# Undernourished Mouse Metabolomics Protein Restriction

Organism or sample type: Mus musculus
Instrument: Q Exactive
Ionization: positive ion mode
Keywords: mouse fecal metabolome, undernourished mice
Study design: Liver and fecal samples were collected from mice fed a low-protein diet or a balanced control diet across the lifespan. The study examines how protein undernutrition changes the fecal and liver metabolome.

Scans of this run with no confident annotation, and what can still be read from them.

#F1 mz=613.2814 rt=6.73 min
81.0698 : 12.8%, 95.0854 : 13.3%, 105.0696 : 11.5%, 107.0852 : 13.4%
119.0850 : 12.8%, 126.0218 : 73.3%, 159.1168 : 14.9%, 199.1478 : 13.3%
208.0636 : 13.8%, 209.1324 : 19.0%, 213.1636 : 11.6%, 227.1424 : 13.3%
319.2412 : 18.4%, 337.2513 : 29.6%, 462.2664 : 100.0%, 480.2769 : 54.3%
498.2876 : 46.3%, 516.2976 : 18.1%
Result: Ion formula C26H49N2O10S2+; adduct and structure open.
Assigned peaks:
  81.0698 = C6H9+
  95.0854 = C7H11+
  105.0696 = C8H9+
  107.0852 = C8H11+
  119.0850 = C9H11+
  126.0218 = C2H8NO3S+
  159.1168 = C12H15+
  199.1478 = C15H19+
  208.0636 = C7H14NO4S+
  213.1636 = C16H21+
  227.1424 = C16H19O+
  516.2976 = C26H46NO7S+ (loss of H3NO3S)

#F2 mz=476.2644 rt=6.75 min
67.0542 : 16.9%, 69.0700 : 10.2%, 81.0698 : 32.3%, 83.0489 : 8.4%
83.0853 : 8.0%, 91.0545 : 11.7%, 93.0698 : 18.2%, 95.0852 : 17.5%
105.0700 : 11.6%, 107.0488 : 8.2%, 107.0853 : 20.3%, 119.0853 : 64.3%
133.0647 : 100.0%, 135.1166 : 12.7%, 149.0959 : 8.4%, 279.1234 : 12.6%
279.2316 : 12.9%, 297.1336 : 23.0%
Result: Ion formula probably C26H38NO7+. A better scan would help confirm this.
Assigned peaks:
  67.0542 = C5H7+
  69.0700 = C5H9+
  81.0698 = C6H9+
  83.0489 = C5H7O+
  83.0853 = C6H11+
  91.0545 = C7H7+
  93.0698 = C7H9+
  95.0852 = C7H11+
  105.0700 = C8H9+
  107.0488 = C7H7O+
  107.0853 = C8H11+
  119.0853 = C9H11+
  133.0647 = C9H9O+
  135.1166 = C10H15+
  149.0959 = C10H13O+
  279.1234 = C15H19O5+ (loss of C11H19NO2)
  279.2316 = C18H31O2+ (loss of C8H7NO5)
  297.1336 = C15H21O6+ (loss of C11H17NO)

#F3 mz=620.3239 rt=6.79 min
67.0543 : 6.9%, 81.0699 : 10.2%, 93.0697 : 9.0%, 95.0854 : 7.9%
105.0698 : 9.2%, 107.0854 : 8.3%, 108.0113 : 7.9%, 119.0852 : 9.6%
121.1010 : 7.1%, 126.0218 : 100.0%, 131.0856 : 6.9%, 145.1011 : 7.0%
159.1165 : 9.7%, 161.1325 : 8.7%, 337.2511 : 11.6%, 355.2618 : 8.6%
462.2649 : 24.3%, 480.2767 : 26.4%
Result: C33H50NO8S+; most likely C33H49NO8S as [M+H]+. No structure assigned. Likely class: Steroids and steroid derivatives.
Assigned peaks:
  67.0543 = C5H7+
  81.0699 = C6H9+
  93.0697 = C7H9+
  95.0854 = C7H11+
  105.0698 = C8H9+
  107.0854 = C8H11+
  108.0113 = C2H6NO2S+
  119.0852 = C9H11+
  121.1010 = C9H13+
  126.0218 = C2H8NO3S+
  131.0856 = C10H11+
  145.1011 = C11H13+
  159.1165 = C12H15+
  161.1325 = C12H17+
  337.2511 = C24H33O+
  355.2618 = C24H35O2+
  462.2649 = C26H40NO4S+ (loss of C7H10O4)
  480.2767 = C26H42NO5S+ (loss of C7H8O3)

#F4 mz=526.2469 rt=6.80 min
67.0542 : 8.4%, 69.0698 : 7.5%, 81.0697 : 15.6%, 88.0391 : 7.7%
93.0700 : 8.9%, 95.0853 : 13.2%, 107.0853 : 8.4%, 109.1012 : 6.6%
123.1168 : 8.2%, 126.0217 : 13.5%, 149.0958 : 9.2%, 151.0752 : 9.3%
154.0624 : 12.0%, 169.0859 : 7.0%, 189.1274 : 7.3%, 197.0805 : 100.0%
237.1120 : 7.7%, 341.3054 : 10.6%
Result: Ion formula probably C26H40NO8S+.
Assigned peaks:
  67.0542 = C5H7+
  69.0698 = C5H9+
  81.0697 = C6H9+
  88.0391 = C3H6NO2+
  93.0700 = C7H9+
  95.0853 = C7H11+
  107.0853 = C8H11+
  109.1012 = C8H13+
  123.1168 = C9H15+
  126.0217 = C2H8NO3S+
  149.0958 = C10H13O+
  151.0752 = C9H11O2+
  154.0624 = C8H10O3+•
  169.0859 = C9H13O3+
  189.1274 = C13H17O+
  197.0805 = C10H13O4+
  237.1120 = C13H17O4+
Candidates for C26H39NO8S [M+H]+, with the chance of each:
  COc1c(O)c(C)c(CC=C(C)CCC=C(C)CCC=C(C)C(=O)NCCS(=O)(=O)O)c(O)c1OC (in silico), p=0.20
  none of these, p=0.80

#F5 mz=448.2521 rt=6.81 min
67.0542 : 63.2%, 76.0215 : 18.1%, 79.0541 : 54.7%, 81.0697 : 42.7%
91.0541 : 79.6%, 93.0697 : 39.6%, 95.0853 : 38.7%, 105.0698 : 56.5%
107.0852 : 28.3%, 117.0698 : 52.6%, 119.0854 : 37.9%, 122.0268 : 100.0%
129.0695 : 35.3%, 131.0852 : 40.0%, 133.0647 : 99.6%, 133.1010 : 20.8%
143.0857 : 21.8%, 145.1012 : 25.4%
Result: Ion formula probably C25H38NO4S+.
Assigned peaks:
  67.0542 = C5H7+
  76.0215 = C2H6NS+
  79.0541 = C6H7+
  81.0697 = C6H9+
  91.0541 = C7H7+
  93.0697 = C7H9+
  95.0853 = C7H11+
  105.0698 = C8H9+
  107.0852 = C8H11+
  117.0698 = C9H9+
  119.0854 = C9H11+
  122.0268 = C3H8NO2S+
  129.0695 = C10H9+
  131.0852 = C10H11+
  133.0647 = C9H9O+
  133.1010 = C10H13+
  143.0857 = C11H11+
  145.1012 = C11H13+

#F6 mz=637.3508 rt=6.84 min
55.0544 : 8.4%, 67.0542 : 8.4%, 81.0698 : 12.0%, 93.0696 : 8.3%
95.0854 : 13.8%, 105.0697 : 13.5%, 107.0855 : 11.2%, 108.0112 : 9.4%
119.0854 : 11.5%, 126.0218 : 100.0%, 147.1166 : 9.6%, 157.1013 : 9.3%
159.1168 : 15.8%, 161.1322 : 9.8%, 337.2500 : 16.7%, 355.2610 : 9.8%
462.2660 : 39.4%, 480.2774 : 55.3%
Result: C33H53N2O8S+; most likely C33H49NO8S as [M+NH4]+. No structure assigned.
Assigned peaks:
  55.0544 = C4H7+
  67.0542 = C5H7+
  81.0698 = C6H9+
  93.0696 = C7H9+
  95.0854 = C7H11+
  105.0697 = C8H9+
  107.0855 = C8H11+
  108.0112 = C2H6NO2S+
  119.0854 = C9H11+
  126.0218 = C2H8NO3S+
  147.1166 = C11H15+
  157.1013 = C12H13+
  159.1168 = C12H15+
  161.1322 = C12H17+
  462.2660 = C26H40NO4S+ (loss of C7H13NO4)
  480.2774 = C26H42NO5S+ (loss of C7H11NO3)

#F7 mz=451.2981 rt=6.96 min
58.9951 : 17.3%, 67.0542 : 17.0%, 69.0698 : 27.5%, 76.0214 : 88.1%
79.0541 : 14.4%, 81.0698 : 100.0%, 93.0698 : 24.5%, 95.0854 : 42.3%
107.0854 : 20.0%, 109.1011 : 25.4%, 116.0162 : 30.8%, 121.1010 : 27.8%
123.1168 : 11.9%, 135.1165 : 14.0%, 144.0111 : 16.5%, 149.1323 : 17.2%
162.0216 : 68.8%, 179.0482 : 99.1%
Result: Ion formula probably C25H43N2O3S+.
Assigned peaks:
  58.9951 = C2H3S+
  67.0542 = C5H7+
  69.0698 = C5H9+
  76.0214 = C2H6NS+
  79.0541 = C6H7+
  81.0698 = C6H9+
  93.0698 = C7H9+
  95.0854 = C7H11+
  107.0854 = C8H11+
  109.1011 = C8H13+
  116.0162 = C4H6NOS+
  121.1010 = C9H13+
  123.1168 = C9H15+
  135.1165 = C10H15+
  144.0111 = C5H6NO2S+
  149.1323 = C11H17+
  162.0216 = C5H8NO3S+

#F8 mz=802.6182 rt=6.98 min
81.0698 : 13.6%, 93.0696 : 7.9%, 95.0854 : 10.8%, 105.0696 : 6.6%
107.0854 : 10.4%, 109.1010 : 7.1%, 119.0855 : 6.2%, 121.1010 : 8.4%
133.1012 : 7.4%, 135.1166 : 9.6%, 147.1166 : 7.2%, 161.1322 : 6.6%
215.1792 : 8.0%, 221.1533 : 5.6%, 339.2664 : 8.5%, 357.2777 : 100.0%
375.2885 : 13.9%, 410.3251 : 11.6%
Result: Ion formula probably C48H84NO8+. This ion alone may not settle the call.
Assigned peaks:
  81.0698 = C6H9+
  93.0696 = C7H9+
  95.0854 = C7H11+
  105.0696 = C8H9+
  107.0854 = C8H11+
  109.1010 = C8H13+
  119.0855 = C9H11+
  121.1010 = C9H13+
  133.1012 = C10H13+
  135.1166 = C10H15+
  147.1166 = C11H15+
  161.1322 = C12H17+
  215.1792 = C16H23+
  221.1533 = C14H21O2+
  339.2664 = C24H35O+
  357.2777 = C24H37O2+
  375.2885 = C24H39O3+
  410.3251 = C24H44NO4+

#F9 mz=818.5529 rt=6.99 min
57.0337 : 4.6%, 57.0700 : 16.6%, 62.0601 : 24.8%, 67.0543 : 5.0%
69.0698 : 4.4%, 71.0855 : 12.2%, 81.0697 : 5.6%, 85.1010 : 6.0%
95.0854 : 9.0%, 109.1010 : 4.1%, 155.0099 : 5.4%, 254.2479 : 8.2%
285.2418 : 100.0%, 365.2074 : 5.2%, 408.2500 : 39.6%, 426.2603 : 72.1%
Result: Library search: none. No formula scored well. By mass alone: 95.0854 C7H11+, 85.1010 C6H13+, 81.0697 C6H9+, 71.0855 C5H11+, 62.0601 C2H8NO+, 57.0700 C4H9+.

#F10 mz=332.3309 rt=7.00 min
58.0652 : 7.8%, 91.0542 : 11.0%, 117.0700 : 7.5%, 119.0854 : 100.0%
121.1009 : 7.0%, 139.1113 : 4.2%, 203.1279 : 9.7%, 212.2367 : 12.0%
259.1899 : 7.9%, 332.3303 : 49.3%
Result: [M]+ of C23H42N; a weak lead is dodecyl-[(4-ethylphenyl)methyl]-dimethylazanium, CCCCCCCCCCCC[N+](C)(C)Cc1ccc(CC)cc1 or something close to it. Likely class: Benzene and substituted derivatives.
Assigned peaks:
  58.0652 = C3H8N+
  91.0542 = C7H7+
  117.0700 = C9H9+
  119.0854 = C9H11+
  121.1009 = C9H13+
  212.2367 = C14H30N+ (loss of C9H12)
  332.3303 = C23H42N+ (precursor)
Candidates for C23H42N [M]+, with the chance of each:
  dodecyl-[(4-ethylphenyl)methyl]-dimethylazanium, CCCCCCCCCCCC[N+](C)(C)Cc1ccc(CC)cc1, p=0.69
  none of these, p=0.31

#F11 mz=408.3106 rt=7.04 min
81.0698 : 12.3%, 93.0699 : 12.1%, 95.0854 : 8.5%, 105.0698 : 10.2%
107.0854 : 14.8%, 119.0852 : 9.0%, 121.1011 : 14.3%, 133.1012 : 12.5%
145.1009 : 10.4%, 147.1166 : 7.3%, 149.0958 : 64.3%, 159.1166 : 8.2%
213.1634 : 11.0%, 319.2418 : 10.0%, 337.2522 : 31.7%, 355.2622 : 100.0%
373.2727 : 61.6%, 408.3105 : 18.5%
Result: [M+NH4]+ of C24H38O4; a weak lead is 7alpha-hydroxy-3-oxo-5beta-cholan-24-oate, CC(CCC(=O)O)C1CCC2C3C(O)CC4CC(=O)CCC4(C)C3CCC12C or something close to it. Likely class: Steroids and steroid derivatives.
Assigned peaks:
  81.0698 = C6H9+
  93.0699 = C7H9+
  95.0854 = C7H11+
  105.0698 = C8H9+
  107.0854 = C8H11+
  119.0852 = C9H11+
  121.1011 = C9H13+
  133.1012 = C10H13+
  145.1009 = C11H13+
  147.1166 = C11H15+
  149.0958 = C10H13O+
  159.1166 = C12H15+
  213.1634 = C16H21+ (loss of C8H21NO4)
  319.2418 = C24H31+ (loss of H11NO4)
  337.2522 = C24H33O+ (loss of H9NO3)
  355.2622 = C24H35O2+ (loss of 2 H2O + NH3)
  373.2727 = C24H37O3+ (loss of H2O + NH3)
  408.3105 = C24H42NO4+ (precursor)
Candidates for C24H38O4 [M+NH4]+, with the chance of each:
  12alpha-hydroxy-3-oxo-5beta-cholan-24-oate, CC(CCC(=O)O)C1CCC2C3CCC4CC(=O)CCC4(C)C3CC(O)C12C, p=0.21
  7alpha-hydroxy-3-oxo-5beta-cholan-24-oate, CC(CCC(=O)O)C1CCC2C3C(O)CC4CC(=O)CCC4(C)C3CCC12C, p=0.20
  6beta-Hydroxy-3-oxo-5beta-cholan-24-oic Acid, CC(CCC(=O)O)C1CCC2C3CC(O)C4CC(=O)CCC4(C)C3CCC12C, p=0.05
  none of these, p=0.54

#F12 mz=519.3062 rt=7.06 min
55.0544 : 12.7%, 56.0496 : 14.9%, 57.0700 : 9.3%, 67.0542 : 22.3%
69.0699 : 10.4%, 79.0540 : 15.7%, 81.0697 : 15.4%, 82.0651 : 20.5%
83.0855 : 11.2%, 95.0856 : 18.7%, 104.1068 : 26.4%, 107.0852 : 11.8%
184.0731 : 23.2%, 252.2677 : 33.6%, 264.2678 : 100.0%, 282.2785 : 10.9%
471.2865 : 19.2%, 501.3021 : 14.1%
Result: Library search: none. Tentative formulas, best first: C28H43N2O7+ (89% of fragment height). If C28H43N2O7+: fragments: 471.2865 C27H39N2O5+, 282.2785 C18H36NO+, 264.2678 C18H34N+, 252.2677 C17H34N+, 107.0852 C8H11+, 104.1068 C5H14NO+, 95.0856 C7H11+, 83.0855 C6H11+, 82.0651 C5H8N+, 81.0697 C6H9+, 79.0540 C6H7+, 69.0699 C5H9+, 67.0542 C5H7+, 57.0700 C4H9+, 56.0496 C3H6N+, 55.0544 C4H7+.

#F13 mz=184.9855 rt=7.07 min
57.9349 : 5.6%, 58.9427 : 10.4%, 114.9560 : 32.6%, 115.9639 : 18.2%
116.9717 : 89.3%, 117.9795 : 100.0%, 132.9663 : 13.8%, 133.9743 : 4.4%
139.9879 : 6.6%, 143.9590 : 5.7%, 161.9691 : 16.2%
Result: Reads as inorganic or metal-containing ion.

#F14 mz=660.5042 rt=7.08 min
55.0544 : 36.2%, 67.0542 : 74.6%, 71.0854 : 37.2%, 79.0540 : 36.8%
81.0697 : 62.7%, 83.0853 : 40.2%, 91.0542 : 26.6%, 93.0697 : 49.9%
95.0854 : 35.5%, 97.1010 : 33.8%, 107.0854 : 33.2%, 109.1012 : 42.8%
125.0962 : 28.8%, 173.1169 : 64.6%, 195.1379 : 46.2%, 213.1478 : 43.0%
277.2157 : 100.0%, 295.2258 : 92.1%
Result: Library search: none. Tentative formulas, best first: C36H70NO9+ (100% of fragment height). If C36H70NO9+: main product ions: 295.2258 C18H31O3+, 277.2157 C18H29O2+, 213.1478 C12H21O3+, 195.1379 C12H19O2+, 173.1169 C9H17O3+, 125.0962 C8H13O+, 109.1012 C8H13+, 107.0854 C8H11+, 97.1010 C7H13+, 95.0854 C7H11+, 93.0697 C7H9+, 91.0542 C7H7+, 83.0853 C6H11+, 81.0697 C6H9+, 79.0540 C6H7+, 71.0854 C5H11+, 67.0542 C5H7+, 55.0544 C4H7+.

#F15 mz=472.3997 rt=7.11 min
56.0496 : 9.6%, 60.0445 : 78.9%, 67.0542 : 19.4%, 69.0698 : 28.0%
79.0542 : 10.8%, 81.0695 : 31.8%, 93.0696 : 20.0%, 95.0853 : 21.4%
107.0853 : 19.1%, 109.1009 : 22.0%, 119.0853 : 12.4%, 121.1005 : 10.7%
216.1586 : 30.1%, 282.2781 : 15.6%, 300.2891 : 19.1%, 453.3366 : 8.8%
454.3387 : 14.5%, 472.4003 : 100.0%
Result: Ion formula probably C27H54NO5+. A better scan would help confirm this.
Assigned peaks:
  56.0496 = C3H6N+
  60.0445 = C2H6NO+
  67.0542 = C5H7+
  69.0698 = C5H9+
  79.0542 = C6H7+
  81.0695 = C6H9+
  93.0696 = C7H9+
  95.0853 = C7H11+
  107.0853 = C8H11+
  109.1009 = C8H13+
  119.0853 = C9H11+
  121.1005 = C9H13+
  216.1586 = C11H22NO3+
  282.2781 = C18H36NO+ (loss of C9H18O4)
  300.2891 = C18H38NO2+ (loss of C9H16O3)
  472.4003 = C27H54NO5+ (precursor)

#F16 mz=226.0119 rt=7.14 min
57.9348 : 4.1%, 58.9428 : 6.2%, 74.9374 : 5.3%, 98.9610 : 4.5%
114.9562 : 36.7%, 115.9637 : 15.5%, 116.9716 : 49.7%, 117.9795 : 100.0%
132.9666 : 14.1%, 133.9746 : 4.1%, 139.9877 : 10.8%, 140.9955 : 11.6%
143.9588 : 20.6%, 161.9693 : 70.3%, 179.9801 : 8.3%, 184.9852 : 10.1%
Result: Reads as inorganic or metal-containing ion.

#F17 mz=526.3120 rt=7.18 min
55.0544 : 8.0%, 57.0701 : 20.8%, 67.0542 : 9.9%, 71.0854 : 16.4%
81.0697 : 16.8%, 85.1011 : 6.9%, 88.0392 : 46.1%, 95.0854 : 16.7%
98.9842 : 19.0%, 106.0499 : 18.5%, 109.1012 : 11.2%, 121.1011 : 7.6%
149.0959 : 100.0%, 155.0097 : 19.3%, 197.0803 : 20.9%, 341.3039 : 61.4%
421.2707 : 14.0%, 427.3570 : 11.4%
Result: A weak lead: LPS 18:0, C24H48NO9P, [M+H]+.
Assigned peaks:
  55.0544 = C4H7+
  57.0701 = C4H9+
  67.0542 = C5H7+
  71.0854 = C5H11+
  81.0697 = C6H9+
  85.1011 = C6H13+
  88.0392 = C3H6NO2+
  95.0854 = C7H11+
  98.9842 = H4O4P+
  106.0499 = C3H8NO3+
  109.1012 = C8H13+
  121.1011 = C9H13+
  149.0959 = C10H13O+
  155.0097 = C3H8O5P+
  197.0803 = C10H13O4+
  341.3039 = C21H41O3+ (loss of C3H8NO6P)
  421.2707 = C21H42O6P+ (loss of C3H7NO3)

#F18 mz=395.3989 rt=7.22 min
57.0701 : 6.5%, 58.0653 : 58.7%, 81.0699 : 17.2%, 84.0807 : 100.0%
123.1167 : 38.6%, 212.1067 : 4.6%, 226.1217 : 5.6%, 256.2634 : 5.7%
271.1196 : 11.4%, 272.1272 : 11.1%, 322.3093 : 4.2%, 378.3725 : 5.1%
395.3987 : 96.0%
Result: Likely N-(2,2,6,6-tetramethylpiperidin-4-yl)hexadecanamide, CCCCCCCCCCCCCCCC(=O)NC1CC(C)(C)NC(C)(C)C1 or a close isomer (C25H50N2O, [M+H]+).
Assigned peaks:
  57.0701 = C4H9+
  58.0653 = C3H8N+
  81.0699 = C6H9+
  84.0807 = C5H10N+
  123.1167 = C9H15+
  256.2634 = C16H34NO+ (loss of C9H17N)
  322.3093 = C21H40NO+ (loss of C4H11N)
  378.3725 = C25H48NO+ (loss of NH3)
  395.3987 = C25H51N2O+ (precursor)
Candidates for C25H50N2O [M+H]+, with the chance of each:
  N-(2,2,6,6-tetramethylpiperidin-4-yl)hexadecanamide, CCCCCCCCCCCCCCCC(=O)NC1CC(C)(C)NC(C)(C)C1, p=0.70
  none of these, p=0.30

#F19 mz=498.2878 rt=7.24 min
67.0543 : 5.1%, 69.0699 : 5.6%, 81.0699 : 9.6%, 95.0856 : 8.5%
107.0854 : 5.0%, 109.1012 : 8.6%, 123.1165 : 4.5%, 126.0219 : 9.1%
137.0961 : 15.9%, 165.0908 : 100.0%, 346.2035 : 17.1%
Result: C26H44NO6S+; most likely C26H43NO6S as [M+H]+. No structure assigned.
Assigned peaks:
  67.0543 = C5H7+
  69.0699 = C5H9+
  81.0699 = C6H9+
  95.0856 = C7H11+
  107.0854 = C8H11+
  109.1012 = C8H13+
  123.1165 = C9H15+
  126.0219 = C2H8NO3S+
  137.0961 = C9H13O+
  165.0908 = C10H13O2+
  346.2035 = C17H32NO4S+ (loss of C9H12O2)
Candidates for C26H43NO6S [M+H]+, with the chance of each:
  Cc1c(C)c2c(c(C)c1O)CCC(C)(CCCC(C)CCCC(C)C(=O)NCCS(=O)(=O)O)O2 (in silico), p=0.16
  none of these, p=0.84

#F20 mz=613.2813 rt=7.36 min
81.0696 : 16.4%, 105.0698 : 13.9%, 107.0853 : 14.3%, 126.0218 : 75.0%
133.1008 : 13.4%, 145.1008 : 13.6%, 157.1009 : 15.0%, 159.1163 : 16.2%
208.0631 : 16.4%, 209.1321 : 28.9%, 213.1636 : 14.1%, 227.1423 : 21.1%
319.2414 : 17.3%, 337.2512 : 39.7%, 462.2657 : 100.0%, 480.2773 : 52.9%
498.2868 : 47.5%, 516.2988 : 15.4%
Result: [M+NH4]+ of C26H45NO10S2; a weak lead is 3-Sulfocholyltaurine, CC(CCC(=O)NCCS(=O)(=O)O)C1CCC2C3C(O)CC4CC(OS(=O)(=O)O)CCC4(C)C3CC(O)C12C or something close to it.
Assigned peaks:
  81.0696 = C6H9+
  105.0698 = C8H9+
  107.0853 = C8H11+
  126.0218 = C2H8NO3S+
  133.1008 = C10H13+
  145.1008 = C11H13+
  157.1009 = C12H13+
  159.1163 = C12H15+
  208.0631 = C7H14NO4S+
  213.1636 = C16H21+
  227.1423 = C16H19O+
  516.2988 = C26H46NO7S+ (loss of H3NO3S)
Candidates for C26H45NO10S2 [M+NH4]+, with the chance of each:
  3-Sulfocholyltaurine, CC(CCC(=O)NCCS(=O)(=O)O)C1CCC2C3C(O)CC4CC(OS(=O)(=O)O)CCC4(C)C3CC(O)C12C, p=0.26
  CC(CCC(=O)NCCS(=O)(=O)O)C1CCC2C3C(OS(=O)(=O)O)CC4CC(O)CCC4(C)C3CC(O)C12C, p=0.16
  none of these, p=0.58

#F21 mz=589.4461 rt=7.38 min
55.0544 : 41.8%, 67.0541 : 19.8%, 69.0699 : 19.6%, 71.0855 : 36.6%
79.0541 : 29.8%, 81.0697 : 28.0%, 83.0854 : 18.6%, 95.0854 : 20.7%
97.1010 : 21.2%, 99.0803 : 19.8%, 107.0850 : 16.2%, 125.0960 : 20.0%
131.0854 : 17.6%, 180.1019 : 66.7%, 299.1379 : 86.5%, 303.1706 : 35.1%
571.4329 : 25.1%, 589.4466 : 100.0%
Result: Ion formula C36H61O6+; adduct and structure open. A better scan would help confirm this.
Assigned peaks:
  55.0544 = C4H7+
  67.0541 = C5H7+
  69.0699 = C5H9+
  71.0855 = C5H11+
  79.0541 = C6H7+
  81.0697 = C6H9+
  83.0854 = C6H11+
  95.0854 = C7H11+
  97.1010 = C7H13+
  99.0803 = C6H11O+
  107.0850 = C8H11+
  125.0960 = C8H13O+
  131.0854 = C10H11+
  571.4329 = C36H59O5+ (loss of H2O)
  589.4466 = C36H61O6+ (precursor)

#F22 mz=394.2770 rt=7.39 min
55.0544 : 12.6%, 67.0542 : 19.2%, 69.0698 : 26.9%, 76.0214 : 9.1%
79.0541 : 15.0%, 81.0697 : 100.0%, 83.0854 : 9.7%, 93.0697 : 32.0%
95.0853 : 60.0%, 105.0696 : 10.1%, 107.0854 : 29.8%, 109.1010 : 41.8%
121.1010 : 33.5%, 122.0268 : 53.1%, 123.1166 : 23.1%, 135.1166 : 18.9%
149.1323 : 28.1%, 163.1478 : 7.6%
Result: Tentatively S-geranylgeranyl-cysteine, CC(C)=CCCC(C)=CCCC(C)=CCCC(C)=CCSCC(N)C(=O)O (C23H39NO2S, [M+H]+).
Assigned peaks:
  55.0544 = C4H7+
  67.0542 = C5H7+
  69.0698 = C5H9+
  76.0214 = C2H6NS+
  79.0541 = C6H7+
  81.0697 = C6H9+
  83.0854 = C6H11+
  93.0697 = C7H9+
  95.0853 = C7H11+
  105.0696 = C8H9+
  107.0854 = C8H11+
  109.1010 = C8H13+
  121.1010 = C9H13+
  122.0268 = C3H8NO2S+
  123.1166 = C9H15+
  135.1166 = C10H15+
  149.1323 = C11H17+
  163.1478 = C12H19+
Candidates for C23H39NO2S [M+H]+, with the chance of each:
  S-geranylgeranyl-cysteine, CC(C)=CCCC(C)=CCCC(C)=CCCC(C)=CCSCC(N)C(=O)O, p=0.59
  CC(C)=CCCC(C)=CCC(C=C(C)CCC=C(C)C)SCC(N)C(=O)O, p=0.06
  CC(C)=CCCC(C)=CCCC(C)=CCCC(C)=CCNC(CS)C(=O)O, p=0.05
  CC(C)=CCCC(C)=CCCC(C)=CCCC(C)=CCOC(=O)C(N)CS, p=0.03
  none of these, p=0.27

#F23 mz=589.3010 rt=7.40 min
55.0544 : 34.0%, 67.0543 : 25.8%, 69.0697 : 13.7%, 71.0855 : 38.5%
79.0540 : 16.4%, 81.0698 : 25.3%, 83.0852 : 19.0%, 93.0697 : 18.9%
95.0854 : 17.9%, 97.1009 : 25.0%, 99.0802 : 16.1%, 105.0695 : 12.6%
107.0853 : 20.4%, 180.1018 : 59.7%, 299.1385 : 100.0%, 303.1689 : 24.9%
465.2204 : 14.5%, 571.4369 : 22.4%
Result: C33H41N4O6+; most likely C33H40N4O6 as [M+H]+. No structure assigned.
Assigned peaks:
  55.0544 = C4H7+
  67.0543 = C5H7+
  69.0697 = C5H9+
  71.0855 = C5H11+
  79.0540 = C6H7+
  81.0698 = C6H9+
  83.0852 = C6H11+
  93.0697 = C7H9+
  95.0854 = C7H11+
  97.1009 = C7H13+
  99.0802 = C6H11O+
  105.0695 = C8H9+
  107.0853 = C8H11+
  180.1018 = C10H14NO2+
  299.1385 = C17H19N2O3+
  303.1689 = C17H23N2O3+

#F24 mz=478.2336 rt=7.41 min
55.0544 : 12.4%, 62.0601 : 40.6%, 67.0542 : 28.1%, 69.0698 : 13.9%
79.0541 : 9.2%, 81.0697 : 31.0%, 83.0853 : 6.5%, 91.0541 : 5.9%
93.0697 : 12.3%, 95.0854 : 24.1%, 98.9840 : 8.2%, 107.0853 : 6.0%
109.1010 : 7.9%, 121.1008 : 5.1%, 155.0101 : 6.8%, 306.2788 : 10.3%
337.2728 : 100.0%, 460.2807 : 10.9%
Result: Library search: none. No formula scored well. By mass alone: 121.1008 C9H13+, 109.1010 C8H13+, 107.0853 C8H11+, 95.0854 C7H11+, 93.0697 C7H9+, 91.0541 C7H7+, 83.0853 C6H11+, 81.0697 C6H9+, 79.0541 C6H7+, 69.0698 C5H9+, 67.0542 C5H7+, 62.0601 C2H8NO+, 55.0544 C4H7+.

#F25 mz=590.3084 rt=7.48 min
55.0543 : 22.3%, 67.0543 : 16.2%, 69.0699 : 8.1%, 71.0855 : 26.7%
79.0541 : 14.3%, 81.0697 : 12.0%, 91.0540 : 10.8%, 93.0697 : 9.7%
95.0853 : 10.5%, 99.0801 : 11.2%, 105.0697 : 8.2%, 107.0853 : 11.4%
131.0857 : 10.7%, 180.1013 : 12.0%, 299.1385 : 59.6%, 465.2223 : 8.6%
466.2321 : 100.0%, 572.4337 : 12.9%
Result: Ion formula probably C28H49NO10P+. This ion alone may not settle the call.
Assigned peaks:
  55.0543 = C4H7+
  67.0543 = C5H7+
  69.0699 = C5H9+
  71.0855 = C5H11+
  79.0541 = C6H7+
  81.0697 = C6H9+
  91.0540 = C7H7+
  93.0697 = C7H9+
  95.0853 = C7H11+
  99.0801 = C6H11O+
  105.0697 = C8H9+
  107.0853 = C8H11+
  131.0857 = C10H11+
  180.1013 = C10H14NO2+
  465.2223 = C21H38O9P+ (loss of C7H11NO)
